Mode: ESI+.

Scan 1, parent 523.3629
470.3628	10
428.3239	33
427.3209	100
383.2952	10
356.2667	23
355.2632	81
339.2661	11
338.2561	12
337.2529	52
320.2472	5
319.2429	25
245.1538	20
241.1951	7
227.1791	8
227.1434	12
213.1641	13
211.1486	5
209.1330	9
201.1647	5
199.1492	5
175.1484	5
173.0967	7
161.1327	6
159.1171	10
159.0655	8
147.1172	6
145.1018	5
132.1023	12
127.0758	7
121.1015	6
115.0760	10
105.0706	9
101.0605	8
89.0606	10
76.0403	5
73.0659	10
Ion C30H51O7+, likely [M+H]+ of C30H50O7; structure open. Much of the strong signal is not assigned to this ion. Observed at 810 s.

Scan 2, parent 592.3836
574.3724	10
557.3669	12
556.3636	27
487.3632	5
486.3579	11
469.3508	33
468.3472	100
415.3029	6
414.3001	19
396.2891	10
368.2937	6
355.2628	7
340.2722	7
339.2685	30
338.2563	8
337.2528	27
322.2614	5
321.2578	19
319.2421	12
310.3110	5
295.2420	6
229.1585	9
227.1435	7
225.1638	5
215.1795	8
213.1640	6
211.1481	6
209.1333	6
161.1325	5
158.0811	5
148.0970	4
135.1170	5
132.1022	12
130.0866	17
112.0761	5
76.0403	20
Ion C33H54NO8+, likely [M+H]+ of C33H53NO8; structure open. Class: Steroids and steroid derivatives. Observed at 811 s.
Peak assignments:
- 556.3636 C33H50NO6+ (loss of 2 H2O)
- 486.3579 C30H48NO4+
- 468.3472 C30H46NO3+
- 414.3001 C26H40NO3+
- 396.2891 C26H38NO2+
- 355.2628 C24H35O2+
- 339.2685 C24H35O+
- 337.2528 C24H33O+
- 321.2578 C24H33+
- 319.2421 C24H31+
- 310.3110 C20H40NO+
- 295.2420 C22H31+
- 229.1585 C16H21O+
- 227.1435 C16H19O+
- 225.1638 C17H21+
- 215.1795 C16H23+
- 213.1640 C16H21+
- 211.1481 C16H19+
- 209.1333 C16H17+
- 161.1325 C12H17+
- 158.0811 C7H12NO3+
- 148.0970 C6H14NO3+
- 135.1170 C10H15+
- 132.1022 C6H14NO2+
- 130.0866 C6H12NO2+
- 112.0761 C6H10NO+
- 76.0403 C2H6NO2+

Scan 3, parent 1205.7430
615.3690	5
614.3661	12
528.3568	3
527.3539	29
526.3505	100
Tentative composition C66H106N2NaO16+. Another ion of the same compound would help confirm this. Much of the strong signal is not assigned to this ion. Observed at 811 s.

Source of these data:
Source: Fusarium fujikuroi
Acquired on: Q Exactive
Study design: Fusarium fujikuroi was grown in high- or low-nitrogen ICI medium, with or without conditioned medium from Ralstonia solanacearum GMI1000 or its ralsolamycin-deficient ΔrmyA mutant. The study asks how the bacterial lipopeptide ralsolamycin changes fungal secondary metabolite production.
Medium: high-nitrogen ICI medium (60 mM NH4NO3)
Treatment: unconditioned medium control
Material: culture extract
Study: Fusarium
Accession: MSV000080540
